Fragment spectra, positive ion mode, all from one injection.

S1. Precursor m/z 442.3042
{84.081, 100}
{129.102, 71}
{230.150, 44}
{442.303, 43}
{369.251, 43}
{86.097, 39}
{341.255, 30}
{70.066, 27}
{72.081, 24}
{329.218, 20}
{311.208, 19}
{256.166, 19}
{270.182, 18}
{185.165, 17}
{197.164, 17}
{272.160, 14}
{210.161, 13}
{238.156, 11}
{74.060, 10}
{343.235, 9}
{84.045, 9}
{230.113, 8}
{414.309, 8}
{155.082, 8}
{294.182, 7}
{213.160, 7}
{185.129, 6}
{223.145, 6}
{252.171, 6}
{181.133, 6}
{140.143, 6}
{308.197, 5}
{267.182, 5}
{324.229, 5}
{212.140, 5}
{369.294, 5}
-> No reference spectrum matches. No formula scored well. Low-mass fragments fit 155.082 C7H11N2O2+, 140.143 C9H18N+, 129.102 C6H13N2O+, 86.097 C5H12N+, 84.081 C5H10N+, 84.045 C4H6NO+, 74.060 C3H8NO+, 72.081 C4H10N+, 70.066 C4H8N+. Often a marker: 86.097 (leucine or isoleucine immonium), 84.081 (lysine or pipecolate immonium), 70.066 (proline immonium); isomers are possible. RT = 147 s

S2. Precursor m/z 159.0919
{159.092, 100} <C10H11N2+ precursor>
{132.081, 55} <C9H10N+ (loss of HCN)>
{117.960, 15}
{142.065, 11} <C10H8N+ (loss of NH3)>
{130.066, 10} <C9H8N+ (loss of CH3N)>
{128.951, 7}
{55.935, 5}
{135.946, 3}
{115.055, 3} <C9H7+ (loss of CH4N2)>
{72.081, 2}
{76.933, 2}
-> The ion is C10H11N2+. This scan alone may not settle the call. Confidence 0.98. RT = 123 s

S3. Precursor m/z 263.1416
{86.097, 100} <C5H12N+>
{70.066, 36} <C4H8N+>
{157.134, 16} <C8H17N2O+>
{150.058, 15} <C5H12NO2S+>
{263.141, 10} <C11H23N2O3S+ precursor>
{104.053, 6} <C4H10NS+>
{244.165, 6}
{129.102, 4} <C6H13N2O+>
-> C11H23N2O3S+; most likely C11H22N2O3S as [M+H]+. No structure assigned. Class: Carboxylic acids and derivatives. Confidence 0.94. RT = 124 s.
Structure candidates for C11H22N2O3S [M+H]+, most likely first: Leu-met, CSCCC(NC(=O)C(N)CC(C)C)C(=O)O 0.17; H-Ile-Met-OH, CCC(C)C(N)C(=O)NC(CCSC)C(=O)O 0.07; something else 0.76

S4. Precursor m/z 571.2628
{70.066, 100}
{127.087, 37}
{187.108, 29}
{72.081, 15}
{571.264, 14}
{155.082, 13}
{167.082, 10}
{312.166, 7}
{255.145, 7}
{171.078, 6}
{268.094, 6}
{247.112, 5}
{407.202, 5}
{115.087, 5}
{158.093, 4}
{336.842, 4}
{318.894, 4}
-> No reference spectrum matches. Formula candidates: C28H40N2NaO9+ (89% of fragment height). Low-mass fragments fit 167.082 C8H11N2O2+, 155.082 C7H11N2O2+, 127.087 C6H11N2O+, 72.081 C4H10N+, 70.066 C4H8N+. Often a marker: 70.066 (proline immonium); isomers are possible. RT = 150 s

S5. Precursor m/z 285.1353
{285.135, 100} <C15H17N4O2+ precursor>
{110.071, 50} <C5H8N3+>
{212.118, 19} <C13H14N3+ (loss of C2H3NO2)>
{257.140, 13} <C14H17N4O+ (loss of CO)>
{166.061, 12} <C7H8N3O2+>
{120.081, 12} <C8H10N+>
{268.108, 7} <C15H14N3O2+ (loss of NH3)>
{70.066, 4} <C4H8N+>
{83.061, 3} <C4H7N2+>
{86.097, 3} <C5H12N+>
{72.081, 3} <C4H10N+>
{82.053, 2}
{84.081, 2} <C5H10N+>
-> Likely CYCLO(-HIS-PHE), O=C1NC(Cc2cnc[nH]2)C(=O)NC1Cc1ccccc1 or a close isomer (C15H16N4O2, [M+H]+). Class: Carboxylic acids and derivatives. Confidence 0.71. RT = 111 s.
Structure candidates, most likely first: CYCLO(-HIS-PHE), O=C1NC(Cc2cnc[nH]2)C(=O)NC1Cc1ccccc1 as [M+H]+ 0.71; Phe-his, NC(Cc1ccccc1)C(=O)NC(Cc1cnc[nH]1)C(=O)O as [M+H-H2O]+ 0.09; something else 0.20

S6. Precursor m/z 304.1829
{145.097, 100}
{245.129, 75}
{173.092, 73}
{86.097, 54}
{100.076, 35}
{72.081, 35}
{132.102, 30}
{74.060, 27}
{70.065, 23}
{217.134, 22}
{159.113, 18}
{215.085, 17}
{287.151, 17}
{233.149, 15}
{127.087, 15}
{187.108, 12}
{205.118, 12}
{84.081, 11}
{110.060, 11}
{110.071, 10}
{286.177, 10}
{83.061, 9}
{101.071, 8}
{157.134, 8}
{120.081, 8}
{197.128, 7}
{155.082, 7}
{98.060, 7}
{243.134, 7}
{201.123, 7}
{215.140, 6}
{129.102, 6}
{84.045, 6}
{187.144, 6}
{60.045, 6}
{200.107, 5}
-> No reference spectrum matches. No formula scored well. Low-mass fragments fit 132.102 C6H14NO2+, 120.081 C8H10N+, 110.071 C5H8N3+, 101.071 C4H9N2O+, 100.076 C5H10NO+, 98.060 C5H8NO+, 86.097 C5H12N+, 84.081 C5H10N+, 84.045 C4H6NO+, 83.061 C4H7N2+, 74.060 C3H8NO+, 72.081 C4H10N+, 70.065 C4H8N+, 60.045 C2H6NO+. Often a marker: 86.097 (leucine or isoleucine immonium), 70.065 (proline immonium); isomers are possible. RT = 114 s

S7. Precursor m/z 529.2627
{70.066, 100} <C4H8N+>
{373.172, 75} <C15H25N4O7+>
{155.082, 47} <C7H11N2O2+>
{284.124, 25} <C12H18N3O5+>
{187.108, 22} <C8H15N2O3+>
{201.087, 21} <C8H13N2O4+>
{187.073, 14} <C8H7N6+>
{127.087, 14} <C6H11N2O+>
{72.081, 13} <C4H10N+>
{188.071, 12} <C11H10NO2+>
{129.102, 12} <C6H13N2O+>
{205.097, 7} <C11H13N2O2+>
{102.055, 7} <C4H8NO2+>
{86.097, 6} <C5H12N+>
{230.082, 5} <C13H12NO3+>
{244.129, 5} <C10H18N3O4+>
{276.120, 5} <C10H18N3O6+>
{256.128, 5}
{90.055, 4} <C3H8NO2+>
{156.077, 4} <C6H10N3O2+>
{159.077, 4} <C6H11N2O3+>
-> C22H37N6O9+; most likely C22H36N6O9 as [M+H]+. No structure assigned. Confidence 0.88. RT = 114 s

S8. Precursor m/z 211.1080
{211.108, 100} <C10H15N2O3+ precursor>
{141.102, 45} <C7H13N2O+ (loss of C3H2O2)>
{70.066, 24} <C4H8N+>
{169.097, 13} <C8H13N2O2+ (loss of C2H2O)>
{113.107, 11} <C6H13N2+ (loss of C4H2O3)>
{85.040, 11} <C3H5N2O+>
{72.081, 10} <C4H10N+>
{183.113, 9} <C9H15N2O2+ (loss of CO)>
{86.097, 7} <C5H12N+>
{113.035, 6} <C4H5N2O2+ (loss of C6H10O)>
{86.060, 6} <C4H8NO+>
{84.045, 5} <C4H6NO+>
{120.081, 5} <C8H10N+ (loss of C2H5NO3)>
{114.055, 4} <C5H8NO2+ (loss of C5H7NO)>
{96.081, 3} <C6H10N+>
{98.060, 2} <C5H8NO+>
{155.118, 2} <C8H15N2O+ (loss of C2O2)>
{170.101, 2}
{84.081, 2} <C5H10N+>
{165.102, 2} <C9H13N2O+ (loss of CH2O2)>
{110.071, 2}
{69.070, 2} <C5H9+>
-> Tentatively Cyclic-Pro-hyp, O=C1C2CC(O)CN2C(=O)C2CCCN12 or a related isomer (C10H14N2O3, [M+H]+). Class: Carboxylic acids and derivatives. Confidence 0.66. RT = 115 s.
Structure candidates for C10H14N2O3 [M+H]+, most likely first: Cyclic-Pro-hyp, O=C1C2CC(O)CN2C(=O)C2CCCN12 0.66; something else 0.34

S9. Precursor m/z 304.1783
{304.177, 100} <C15H22N5O2+ precursor>
{245.129, 79} <C14H17N2O2+ (loss of CH5N3)>
{145.097, 59} <C6H13N2O2+>
{173.092, 45}
{86.097, 38} <C5H12N+>
{100.076, 23} <C5H10NO+>
{217.134, 22} <C13H17N2O+ (loss of C2H5N3O)>
{74.060, 19} <C3H8NO+>
{72.081, 18} <C4H10N+>
{70.066, 17} <C4H8N+>
{132.102, 14} <C6H14NO2+>
{287.151, 12} <C15H19N4O2+ (loss of NH3)>
{127.087, 11} <C6H11N2O+>
{215.085, 10}
{233.149, 9}
{205.118, 9}
{159.113, 8} <C7H15N2O2+>
{187.108, 7}
{98.060, 7} <C5H8NO+>
{120.081, 7} <C8H10N+>
{84.081, 7} <C5H10N+>
{157.133, 6} <C8H17N2O+>
{110.071, 6} <C5H8N3+>
{83.061, 6} <C4H7N2+>
{286.177, 6}
{129.102, 5} <C6H13N2O+>
{101.071, 5} <C4H9N2O+>
{110.060, 4} <C6H8NO+>
{84.045, 4} <C4H6NO+>
{155.081, 4} <C7H11N2O2+>
{201.123, 4}
{244.145, 4} <C14H18N3O+ (loss of CH4N2O)>
{200.107, 4} <C13H14NO+>
{116.071, 4} <C5H10NO2+>
{197.129, 4} <C10H17N2O2+>
{203.139, 3}
-> Best ion formula, uncertain: C15H22N5O2+. Confidence 0.74. RT = 113 s.
Structure candidates for C15H21N5O2 [M+H]+, most likely first: N=C(N)NCCCC1NC(=O)C(Cc2ccccc2)NC1=O 0.17; something else 0.83

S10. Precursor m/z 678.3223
{244.129, 100} <C10H18N3O4+>
{235.083, 93} <C10H11N4O3+>
{304.104, 92}
{147.076, 62} <C5H11N2O3+>
{70.065, 53} <C4H8N+>
{322.116, 37}
{417.188, 30}
{435.200, 19}
{217.073, 18} <C10H9N4O2+>
{130.050, 14} <C5H8NO3+>
{294.121, 12}
{190.062, 11} <C11H10O3+•>
{407.205, 10} <C18H27N6O5+>
{183.015, 8} <C5H3N4O4+>
{227.104, 8}
{389.195, 8}
{168.997, 8}
{383.247, 7}
{193.871, 7}
{367.257, 7} <C16H31N8O2+>
{71.977, 6}
{52.007, 5}
-> Best ion formula, uncertain: C29H44N9O10+. Class: Polypeptides. Confidence 0.85. RT = 144 s

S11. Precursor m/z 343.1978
{72.081, 100} <C4H10N+>
{86.097, 63} <C5H12N+>
{143.118, 62} <C7H15N2O+>
{175.108, 58} <C7H15N2O3+>
{136.076, 42} <C8H10NO+>
{171.113, 23} <C8H15N2O2+>
{129.102, 19} <C6H13N2O+>
{189.123, 16} <C8H17N2O3+>
{270.181, 9} <C13H24N3O3+ (loss of C2H3NO2)>
{157.097, 8} <C7H13N2O2+>
{70.065, 6} <C4H8N+>
{75.056, 6} <C2H7N2O+>
{225.160, 6} <C12H21N2O2+>
{110.071, 5} <C5H8N3+>
-> C15H27N4O5+; most likely C15H26N4O5 as [M+H]+. No structure assigned. Class: Carboxylic acids and derivatives. This scan alone may not settle the call. Confidence 0.90. RT = 139 s.
Structure candidates for C15H26N4O5 [M+H]+, most likely first: Asn-Ile-Pro, CCC(C)C(NC(=O)C(N)CC(N)=O)C(=O)N1CCCC1C(=O)O 0.24; something else 0.76

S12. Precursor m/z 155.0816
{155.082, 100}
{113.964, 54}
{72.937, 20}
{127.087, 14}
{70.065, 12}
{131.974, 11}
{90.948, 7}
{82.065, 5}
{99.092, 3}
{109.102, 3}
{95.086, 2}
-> The ion is C7H11N2O2+. RT = 129 s

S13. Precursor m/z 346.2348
{86.097, 100} <C5H12N+>
{199.181, 46} <C11H23N2O+>
{227.176, 16} <C12H23N2O2+>
{72.081, 10} <C4H10N+>
{70.066, 9} <C4H8N+>
{136.076, 6} <C8H10NO+>
{137.079, 4}
{201.123, 4} <C9H17N2O3+>
-> Tentatively Leu-Leu-Thr, CC(C)CC(N)C(=O)NC(CC(C)C)C(=O)NC(C(=O)O)C(C)O or a related isomer (C16H31N3O5, [M+H]+). Class: Polypeptides. Confidence 0.50. RT = 129 s

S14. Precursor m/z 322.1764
{120.081, 100} <C8H10N+>
{72.081, 56} <C4H10N+>
{219.150, 50} <C13H19N2O+>
{223.108, 33} <C11H15N2O3+ (loss of C5H9NO)>
{247.144, 14} <C14H19N2O2+ (loss of C2H5NO2)>
{70.066, 8} <C4H8N+>
{86.097, 6} <C5H12N+>
-> Likely Val-Phe-Gly, CC(C)C(N)C(=O)NC(Cc1ccccc1)C(=O)NCC(=O)O or a close isomer (C16H23N3O4, [M+H]+). Class: Polypeptides. Confidence 0.73. RT = 148 s.
Structure candidates for C16H23N3O4 [M+H]+, most likely first: Val-Phe-Gly, CC(C)C(N)C(=O)NC(Cc1ccccc1)C(=O)NCC(=O)O 0.73; something else 0.27

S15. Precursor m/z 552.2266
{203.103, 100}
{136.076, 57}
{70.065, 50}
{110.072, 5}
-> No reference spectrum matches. No formula scored well. Low-mass fragments fit 136.076 C8H10NO+, 70.065 C4H8N+. Often a marker: 136.076 (tyrosine immonium), 70.065 (proline immonium); isomers are possible. RT = 127 s

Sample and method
Source given for the study: 818|Bacteroides thetaiotaomicron
MS platform: Q Exactive
Sample: extract: C18 SPE, methanol-water (1:1); method: C18 reverse phase, positive mode, Q Exactive; time: 0 h; medium: PSB; treatment: Mayonnaise extract
Study: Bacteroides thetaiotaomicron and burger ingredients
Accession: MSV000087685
